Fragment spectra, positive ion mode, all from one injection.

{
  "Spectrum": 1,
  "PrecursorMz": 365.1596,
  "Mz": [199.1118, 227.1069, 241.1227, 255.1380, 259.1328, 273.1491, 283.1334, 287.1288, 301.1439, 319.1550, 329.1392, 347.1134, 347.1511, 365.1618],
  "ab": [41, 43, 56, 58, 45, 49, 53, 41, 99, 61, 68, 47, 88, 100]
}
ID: Mass differences fit 2 H2O to 329.1392, CH2O2 to 319.1550, CH2O2 + H2O to 301.1439. RT 5.2 min.

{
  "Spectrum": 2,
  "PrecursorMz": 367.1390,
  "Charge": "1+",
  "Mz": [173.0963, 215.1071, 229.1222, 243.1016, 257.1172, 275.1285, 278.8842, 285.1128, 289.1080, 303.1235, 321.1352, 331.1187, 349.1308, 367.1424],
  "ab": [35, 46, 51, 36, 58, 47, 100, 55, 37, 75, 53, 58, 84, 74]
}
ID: Mass differences fit 2 H2O to 331.1187, CH2O2 + H2O to 303.1235. RT 4.4 min.

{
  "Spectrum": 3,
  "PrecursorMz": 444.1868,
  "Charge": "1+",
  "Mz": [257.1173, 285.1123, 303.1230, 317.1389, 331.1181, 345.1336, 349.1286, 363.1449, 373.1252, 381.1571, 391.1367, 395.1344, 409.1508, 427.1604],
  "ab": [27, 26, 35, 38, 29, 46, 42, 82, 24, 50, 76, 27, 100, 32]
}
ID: Ion C20H30NO10+, likely [M+NH4]+ of C20H26O10; structure open. RT 4.8 min.
Fragment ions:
  427.1604: C20H27O10+ (NH3 lost)
  395.1344: C19H23O9+ (CH7NO lost)
  363.1449: C19H23O7+ (CH7NO3 lost)
  349.1286: C18H21O7+ (C2H9NO3 lost)
  345.1336: C19H21O6+ (CH9NO4 lost)
  331.1181: C18H19O6+
  317.1389: C18H21O5+
  303.1230: C17H19O5+
  285.1123: C17H17O4+

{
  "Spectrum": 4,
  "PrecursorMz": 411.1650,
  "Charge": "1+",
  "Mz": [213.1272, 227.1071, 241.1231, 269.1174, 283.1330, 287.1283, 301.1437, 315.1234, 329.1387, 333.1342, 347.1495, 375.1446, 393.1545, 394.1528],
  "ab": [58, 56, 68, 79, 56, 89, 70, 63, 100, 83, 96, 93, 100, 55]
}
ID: Likely Bruceine D, CC1=CC(=O)C(O)C2(C)C1CC1OC(=O)C(O)C3(O)C4(C)OCC13C2C(O)C4O or a close isomer (C20H26O9, [M+H]+). RT 5.4 min.
Fragment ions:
  393.1545: C20H25O8+ (H2O lost)
  375.1446: C20H23O7+ (2 H2O lost)
  347.1495: C19H23O6+ (CH2O2 + H2O lost)
  333.1342: C18H21O6+ (C2H6O3 lost)
  329.1387: C19H21O5+ (CH6O4 lost)
  315.1234: C18H19O5+ (C2H8O4 lost)
  301.1437: C18H21O4+
  287.1283: C17H19O4+
  283.1330: C18H19O3+
  269.1174: C17H17O3+
  241.1231: C16H17O2+
  227.1071: C15H15O2+
  213.1272: C15H17O+

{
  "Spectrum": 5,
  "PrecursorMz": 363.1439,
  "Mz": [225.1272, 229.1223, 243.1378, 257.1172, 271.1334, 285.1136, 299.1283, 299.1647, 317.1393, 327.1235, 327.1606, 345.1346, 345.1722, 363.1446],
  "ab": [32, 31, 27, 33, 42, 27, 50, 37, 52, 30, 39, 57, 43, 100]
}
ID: Composition C19H23O7+; not identified further. May be an in-source fragment. RT 5.3 min.
Fragment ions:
  363.1446: C19H23O7+ precursor
  327.1235: C19H19O5+ (2 H2O lost)
  317.1393: C18H21O5+ (CH2O2 lost)
  299.1283: C18H19O4+ (CH2O2 + H2O lost)
  271.1334: C17H19O3+ (C2H4O4 lost)
  257.1172: C16H17O3+
  243.1378: C16H19O2+
  229.1223: C15H17O2+
  225.1272: C16H17O+

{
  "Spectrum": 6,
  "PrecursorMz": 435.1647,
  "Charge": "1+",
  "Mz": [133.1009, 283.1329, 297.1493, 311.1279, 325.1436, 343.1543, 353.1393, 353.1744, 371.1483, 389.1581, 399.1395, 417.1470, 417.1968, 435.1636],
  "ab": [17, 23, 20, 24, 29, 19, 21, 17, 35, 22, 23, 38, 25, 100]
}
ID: Tentative composition C22H27O9+. RT 5.5 min.
Fragment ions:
  435.1636: C22H27O9+ precursor
  371.1483: C21H23O6+ (CH2O2 + H2O lost)
  353.1393: C21H21O5+ (CH6O4 lost)
  343.1543: C20H23O5+ (C2H4O4 lost)
  325.1436: C20H21O4+
  311.1279: C19H19O4+
  297.1493: C19H21O3+
  283.1329: C18H19O3+
  133.1009: C10H13+

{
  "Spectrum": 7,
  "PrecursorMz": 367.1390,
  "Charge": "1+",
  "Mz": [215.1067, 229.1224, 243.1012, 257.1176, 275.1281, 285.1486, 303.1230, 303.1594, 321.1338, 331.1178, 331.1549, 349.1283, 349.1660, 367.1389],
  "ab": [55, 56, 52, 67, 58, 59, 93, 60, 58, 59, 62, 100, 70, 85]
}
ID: Ion C18H23O8+, likely [M+H]+ of C18H22O8; structure open. RT 5.1 min.
Fragment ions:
  367.1389: C18H23O8+ precursor
  349.1283: C18H21O7+ (H2O lost)
  331.1178: C18H19O6+ (2 H2O lost)
  321.1338: C17H21O6+ (CH2O2 lost)
  303.1230: C17H19O5+ (CH2O2 + H2O lost)
  275.1281: C16H19O4+ (C2H4O4 lost)
  257.1176: C16H17O3+
  243.1012: C15H15O3+
  229.1224: C15H17O2+
  215.1067: C14H15O2+

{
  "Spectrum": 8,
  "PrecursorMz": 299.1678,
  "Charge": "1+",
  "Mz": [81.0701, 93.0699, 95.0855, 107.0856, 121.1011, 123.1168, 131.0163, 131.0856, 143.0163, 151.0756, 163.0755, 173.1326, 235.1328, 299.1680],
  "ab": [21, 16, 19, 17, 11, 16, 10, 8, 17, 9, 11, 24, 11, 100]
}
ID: Tentative composition C16H27O3S+. A better scan would help confirm this. RT 5.2 min.
Fragment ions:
  299.1680: C16H27O3S+ precursor
  235.1328: C14H19O3+ (C2H8S lost)
  173.1326: C13H17+
  163.0755: C10H11O2+
  151.0756: C9H11O2+
  143.0163: C6H7O2S+
  131.0856: C10H11+
  131.0163: C5H7O2S+
  123.1168: C9H15+
  121.1011: C9H13+
  107.0856: C8H11+
  95.0855: C7H11+
  93.0699: C7H9+
  81.0701: C6H9+

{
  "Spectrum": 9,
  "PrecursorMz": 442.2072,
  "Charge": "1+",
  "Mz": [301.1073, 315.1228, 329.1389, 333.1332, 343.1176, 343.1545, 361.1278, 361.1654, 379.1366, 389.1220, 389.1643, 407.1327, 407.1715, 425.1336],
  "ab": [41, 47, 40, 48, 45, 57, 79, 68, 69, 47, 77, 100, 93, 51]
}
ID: Ion C21H32NO9+, likely [M+NH4]+ of C21H28O9; structure open. RT 5.0 min.
Fragment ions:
  407.1715: C21H27O8+ (H2O + NH3 lost)
  361.1654: C20H25O6+ (CH7NO3 lost)
  361.1278: C19H21O7+ (C2H11NO2 lost)
  343.1545: C20H23O5+ (CH9NO4 lost)
  343.1176: C19H19O6+ (C2H13NO3 lost)
  333.1332: C18H21O6+
  329.1389: C19H21O5+
  315.1228: C18H19O5+

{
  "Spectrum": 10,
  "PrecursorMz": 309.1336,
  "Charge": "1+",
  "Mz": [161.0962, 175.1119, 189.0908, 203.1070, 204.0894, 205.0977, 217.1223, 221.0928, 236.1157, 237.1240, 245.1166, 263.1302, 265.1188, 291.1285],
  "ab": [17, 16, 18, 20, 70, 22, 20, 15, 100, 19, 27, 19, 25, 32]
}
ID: Composition C16H21O6+; not identified further. A better scan would help confirm this. RT 4.4 min.

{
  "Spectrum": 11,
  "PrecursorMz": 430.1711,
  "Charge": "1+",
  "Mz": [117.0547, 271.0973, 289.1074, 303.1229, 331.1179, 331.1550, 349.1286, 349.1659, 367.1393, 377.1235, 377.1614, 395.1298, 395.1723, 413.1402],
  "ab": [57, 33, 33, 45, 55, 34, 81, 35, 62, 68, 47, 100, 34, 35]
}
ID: Ion C19H28NO10+, likely [M+NH4]+ of C19H24O10; structure open. RT 4.5 min.
Fragment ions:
  377.1235: C19H21O8+ (2 H2O + NH3 lost)
  367.1393: C18H23O8+ (CH5NO2 lost)
  349.1286: C18H21O7+ (CH7NO3 lost)
  331.1179: C18H19O6+ (CH9NO4 lost)
  303.1229: C17H19O5+
  289.1074: C16H17O5+
  271.0973: C16H15O4+
  117.0547: C5H9O3+

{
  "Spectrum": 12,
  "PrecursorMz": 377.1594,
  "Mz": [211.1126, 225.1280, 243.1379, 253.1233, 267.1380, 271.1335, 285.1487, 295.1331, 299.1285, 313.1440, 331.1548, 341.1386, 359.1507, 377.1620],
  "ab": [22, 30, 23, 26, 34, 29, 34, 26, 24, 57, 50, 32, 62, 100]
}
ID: Ranked ion formulas (unconfirmed): C17H27N2NaO4P+, score 0.09. Mass differences fit 2 H2O to 341.1386, CH2O2 to 331.1548, CH2O2 + H2O to 313.1440. RT 5.3 min.

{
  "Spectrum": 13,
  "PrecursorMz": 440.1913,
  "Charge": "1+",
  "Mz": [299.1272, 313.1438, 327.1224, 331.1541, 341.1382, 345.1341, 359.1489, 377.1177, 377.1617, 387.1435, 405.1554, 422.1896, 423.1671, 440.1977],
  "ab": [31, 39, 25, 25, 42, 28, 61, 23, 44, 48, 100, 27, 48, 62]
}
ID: Ranked ion formulas (unconfirmed): C21H30NO9+, score 0.79. The first would be C21H26O9 as [M+NH4]+. Assuming C21H30NO9+: fragments: 405.1554 C21H25O8+, 387.1435 C21H23O7+, 359.1489 C20H23O6+, 345.1341 C19H21O6+, 341.1382 C20H21O5+, 331.1541 C19H23O5+, 327.1224 C19H19O5+, 313.1438 C19H21O4+, 299.1272 C18H19O4+. Mass differences fit H2O + NH3 to 405.1554. RT 5.1 min.

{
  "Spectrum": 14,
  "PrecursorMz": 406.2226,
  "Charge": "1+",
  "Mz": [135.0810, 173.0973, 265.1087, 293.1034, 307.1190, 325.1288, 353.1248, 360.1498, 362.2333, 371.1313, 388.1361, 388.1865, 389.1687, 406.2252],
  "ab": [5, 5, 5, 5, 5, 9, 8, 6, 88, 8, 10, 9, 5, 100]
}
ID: Mass differences fit CO2 to 362.2333. By mass alone: 135.0810 C9H11O+. RT 4.4 min.

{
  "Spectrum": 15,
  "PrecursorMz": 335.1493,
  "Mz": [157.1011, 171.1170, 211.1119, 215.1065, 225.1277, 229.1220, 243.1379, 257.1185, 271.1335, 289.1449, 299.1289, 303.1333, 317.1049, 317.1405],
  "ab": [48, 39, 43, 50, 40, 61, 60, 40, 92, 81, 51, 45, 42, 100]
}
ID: Mass differences fit 2 H2O to 299.1289, CH2O2 to 289.1449, CH2O2 + H2O to 271.1335. By mass alone: 171.1170 C13H15+, 157.1011 C12H13+. RT 4.9 min.

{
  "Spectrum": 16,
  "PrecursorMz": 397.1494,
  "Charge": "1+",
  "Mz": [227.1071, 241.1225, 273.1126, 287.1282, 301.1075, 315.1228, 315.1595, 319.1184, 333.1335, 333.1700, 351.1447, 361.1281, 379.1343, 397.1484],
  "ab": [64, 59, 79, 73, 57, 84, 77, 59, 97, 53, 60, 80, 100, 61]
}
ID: Ion C19H25O9+, likely [M+H]+ of C19H24O9; structure open. RT 5.1 min.
Fragment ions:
  397.1484: C19H25O9+ precursor
  361.1281: C19H21O7+ (2 H2O lost)
  351.1447: C18H23O7+ (CH2O2 lost)
  333.1335: C18H21O6+ (CH2O2 + H2O lost)
  319.1184: C17H19O6+ (C2H6O3 lost)
  315.1228: C18H19O5+ (CH6O4 lost)
  301.1075: C17H17O5+ (C2H8O4 lost)
  287.1282: C17H19O4+
  273.1126: C16H17O4+
  241.1225: C16H17O2+
  227.1071: C15H15O2+

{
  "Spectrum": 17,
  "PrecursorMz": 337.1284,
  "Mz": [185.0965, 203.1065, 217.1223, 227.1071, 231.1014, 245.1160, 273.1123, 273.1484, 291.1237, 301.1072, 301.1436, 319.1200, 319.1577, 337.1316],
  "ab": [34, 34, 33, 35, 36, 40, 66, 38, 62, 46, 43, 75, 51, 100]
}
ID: Tentative composition C17H21O7+. RT 4.4 min.
Fragment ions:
  337.1316: C17H21O7+ precursor
  301.1072: C17H17O5+ (2 H2O lost)
  291.1237: C16H19O5+ (CH2O2 lost)
  273.1123: C16H17O4+ (CH2O2 + H2O lost)
  231.1014: C14H15O3+
  227.1071: C15H15O2+
  217.1223: C14H17O2+
  203.1065: C13H15O2+
  185.0965: C13H13O+

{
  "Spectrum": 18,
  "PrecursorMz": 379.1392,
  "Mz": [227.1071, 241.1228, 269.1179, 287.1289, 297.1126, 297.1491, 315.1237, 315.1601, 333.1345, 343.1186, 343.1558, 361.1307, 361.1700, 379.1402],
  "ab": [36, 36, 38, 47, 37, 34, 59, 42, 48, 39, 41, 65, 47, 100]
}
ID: Composition C19H23O8+; not identified further. RT 4.7 min.
Fragment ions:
  379.1402: C19H23O8+ precursor
  343.1186: C19H19O6+ (2 H2O lost)
  315.1237: C18H19O5+ (CH2O2 + H2O lost)
  297.1126: C18H17O4+ (CH6O4 lost)
  269.1179: C17H17O3+
  241.1228: C16H17O2+
  227.1071: C15H15O2+

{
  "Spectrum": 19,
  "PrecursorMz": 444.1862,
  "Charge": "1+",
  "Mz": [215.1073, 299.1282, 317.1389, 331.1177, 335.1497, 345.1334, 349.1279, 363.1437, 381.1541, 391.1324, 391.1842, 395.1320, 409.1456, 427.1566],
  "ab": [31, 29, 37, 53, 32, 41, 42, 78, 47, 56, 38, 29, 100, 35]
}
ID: Composition C20H30NO10+; not identified further. RT 5.4 min.
Fragment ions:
  391.1842: C17H29NO9+•
  381.1541: C19H25O8+ (CH5NO2 lost)
  363.1437: C19H23O7+ (CH7NO3 lost)
  349.1279: C18H21O7+ (C2H9NO3 lost)
  345.1334: C19H21O6+ (CH9NO4 lost)
  335.1497: C18H23O6+
  331.1177: C18H19O6+
  317.1389: C18H21O5+
  299.1282: C18H19O4+
  215.1073: C14H15O2+

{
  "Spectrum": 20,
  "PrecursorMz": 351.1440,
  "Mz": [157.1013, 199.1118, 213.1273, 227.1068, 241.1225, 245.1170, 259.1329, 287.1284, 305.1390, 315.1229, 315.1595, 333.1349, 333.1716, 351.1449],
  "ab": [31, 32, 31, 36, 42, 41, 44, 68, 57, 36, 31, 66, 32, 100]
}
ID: Ion C18H23O7+, likely [M+H]+ of C18H22O7; structure open. RT 5.3 min.
Fragment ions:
  351.1449: C18H23O7+ precursor
  315.1229: C18H19O5+ (2 H2O lost)
  305.1390: C17H21O5+ (CH2O2 lost)
  287.1284: C17H19O4+ (CH2O2 + H2O lost)
  259.1329: C16H19O3+ (C2H4O4 lost)
  245.1170: C15H17O3+
  241.1225: C16H17O2+
  227.1068: C15H15O2+
  213.1273: C15H17O+
  199.1118: C14H15O+
  157.1013: C12H13+

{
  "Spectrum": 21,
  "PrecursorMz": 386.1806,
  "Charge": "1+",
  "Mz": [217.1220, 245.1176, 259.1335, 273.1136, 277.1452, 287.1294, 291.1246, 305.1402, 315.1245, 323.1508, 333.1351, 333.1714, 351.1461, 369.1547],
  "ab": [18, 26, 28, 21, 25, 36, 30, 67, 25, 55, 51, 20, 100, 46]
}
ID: Composition C18H28NO8+; not identified further. A better scan would help confirm this. RT 5.2 min.

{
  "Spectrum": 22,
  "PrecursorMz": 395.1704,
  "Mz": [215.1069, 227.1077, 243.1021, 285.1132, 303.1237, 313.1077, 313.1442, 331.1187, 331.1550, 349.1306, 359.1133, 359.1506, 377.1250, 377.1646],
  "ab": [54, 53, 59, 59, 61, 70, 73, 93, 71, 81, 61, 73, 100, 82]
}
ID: Ion C20H27O8+, likely [M+H]+ of C20H26O8; structure open. RT 4.5 min.
Fragment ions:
  331.1550: C19H23O5+ (CH2O2 + H2O lost)
  331.1187: C18H19O6+ (C2H8O2 lost)
  313.1442: C19H21O4+ (CH6O4 lost)
  313.1077: C18H17O5+ (C2H10O3 lost)
  303.1237: C17H19O5+ (C3H8O3 lost)
  285.1132: C17H17O4+
  243.1021: C15H15O3+
  215.1069: C14H15O2+

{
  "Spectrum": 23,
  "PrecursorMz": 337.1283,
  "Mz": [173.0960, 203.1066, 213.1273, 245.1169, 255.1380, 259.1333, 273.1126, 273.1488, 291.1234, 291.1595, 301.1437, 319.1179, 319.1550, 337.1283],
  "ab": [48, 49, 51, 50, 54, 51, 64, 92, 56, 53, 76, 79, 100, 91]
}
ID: Composition C17H21O7+; not identified further. RT 5.4 min.
Fragment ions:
  337.1283: C17H21O7+ precursor
  319.1179: C17H19O6+ (H2O lost)
  291.1234: C16H19O5+ (CH2O2 lost)
  273.1126: C16H17O4+ (CH2O2 + H2O lost)
  259.1333: C16H19O3+ (CH2O4 lost)
  245.1169: C15H17O3+ (C2H4O4 lost)
  213.1273: C15H17O+
  203.1066: C13H15O2+
  173.0960: C12H13O+

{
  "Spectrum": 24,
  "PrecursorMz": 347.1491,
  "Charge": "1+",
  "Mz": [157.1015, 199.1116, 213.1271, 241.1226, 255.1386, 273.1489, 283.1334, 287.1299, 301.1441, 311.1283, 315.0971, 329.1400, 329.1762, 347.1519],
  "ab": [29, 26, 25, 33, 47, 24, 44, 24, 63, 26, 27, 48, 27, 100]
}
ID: Mass differences fit 2 H2O to 311.1283, CH2O2 to 301.1441, CH2O2 + H2O to 283.1334, C2H2O3 to 273.1489. By mass alone: 157.1015 C12H13+. RT 5.4 min.

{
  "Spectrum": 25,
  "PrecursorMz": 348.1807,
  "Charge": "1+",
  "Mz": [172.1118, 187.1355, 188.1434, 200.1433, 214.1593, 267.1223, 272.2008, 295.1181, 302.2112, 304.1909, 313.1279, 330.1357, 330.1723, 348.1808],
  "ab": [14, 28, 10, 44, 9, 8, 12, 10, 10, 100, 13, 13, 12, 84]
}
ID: Tentative composition C19H26NO5+. A better scan would help confirm this. RT 4.9 min.
Fragment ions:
  348.1808: C19H26NO5+ precursor
  304.1909: C18H26NO3+ (CO2 lost)
  267.1223: C14H19O5+ (C5H7N lost)
  214.1593: C15H20N+
  200.1433: C14H18N+
  188.1434: C13H18N+
  187.1355: C13H17N+•
  172.1118: C12H14N+

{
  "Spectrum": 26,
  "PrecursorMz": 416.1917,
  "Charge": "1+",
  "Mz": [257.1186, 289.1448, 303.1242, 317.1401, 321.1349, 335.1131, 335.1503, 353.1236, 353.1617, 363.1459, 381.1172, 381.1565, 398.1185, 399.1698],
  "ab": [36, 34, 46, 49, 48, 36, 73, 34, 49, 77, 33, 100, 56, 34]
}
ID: Composition C19H30NO9+; not identified further. This ion alone may not settle the call. RT 5.2 min.

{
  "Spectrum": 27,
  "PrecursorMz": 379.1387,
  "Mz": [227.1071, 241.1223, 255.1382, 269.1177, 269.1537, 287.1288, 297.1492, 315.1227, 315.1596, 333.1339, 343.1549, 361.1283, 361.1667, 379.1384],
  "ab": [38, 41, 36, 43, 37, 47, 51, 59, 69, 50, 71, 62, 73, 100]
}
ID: Composition C19H23O8+; not identified further. RT 5.4 min.
Fragment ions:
  379.1384: C19H23O8+ precursor
  361.1283: C19H21O7+ (H2O lost)
  333.1339: C18H21O6+ (CH2O2 lost)
  315.1227: C18H19O5+ (CH2O2 + H2O lost)
  287.1288: C17H19O4+ (C2H4O4 lost)
  269.1177: C17H17O3+
  255.1382: C17H19O2+
  241.1223: C16H17O2+
  227.1071: C15H15O2+

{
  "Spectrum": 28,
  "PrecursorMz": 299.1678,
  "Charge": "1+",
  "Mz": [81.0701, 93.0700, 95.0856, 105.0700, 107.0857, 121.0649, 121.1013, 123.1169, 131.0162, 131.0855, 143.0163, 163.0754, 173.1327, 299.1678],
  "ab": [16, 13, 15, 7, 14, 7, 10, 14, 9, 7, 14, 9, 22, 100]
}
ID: Tentative composition C16H27O3S+. RT 4.6 min.
Fragment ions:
  299.1678: C16H27O3S+ precursor
  173.1327: C13H17+
  163.0754: C10H11O2+
  143.0163: C6H7O2S+
  131.0855: C10H11+
  131.0162: C5H7O2S+
  123.1169: C9H15+
  121.1013: C9H13+
  121.0649: C8H9O+
  107.0857: C8H11+
  105.0700: C8H9+
  95.0856: C7H11+
  93.0700: C7H9+
  81.0701: C6H9+

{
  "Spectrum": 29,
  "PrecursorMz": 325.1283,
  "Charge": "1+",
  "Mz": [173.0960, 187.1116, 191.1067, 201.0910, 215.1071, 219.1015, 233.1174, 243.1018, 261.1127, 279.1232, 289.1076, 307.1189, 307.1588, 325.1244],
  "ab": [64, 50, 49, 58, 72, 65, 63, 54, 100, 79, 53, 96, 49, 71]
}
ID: Mass differences fit H2O to 307.1189, 2 H2O to 289.1076, CH2O2 to 279.1232, CH2O2 + H2O to 261.1127. RT 4.9 min.

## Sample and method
Source given for the study: environmental samples
MS platform: Q Exactive
Preparation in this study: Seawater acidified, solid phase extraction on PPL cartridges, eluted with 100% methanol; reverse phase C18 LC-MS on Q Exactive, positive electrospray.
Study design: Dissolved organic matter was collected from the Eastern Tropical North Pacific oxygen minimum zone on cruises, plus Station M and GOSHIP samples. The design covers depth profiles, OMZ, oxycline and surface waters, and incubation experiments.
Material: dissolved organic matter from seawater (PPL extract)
Extract: solid phase extraction (PPL), methanol
Method: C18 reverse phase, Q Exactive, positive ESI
Title: Lab ETNP 2017 and 2018
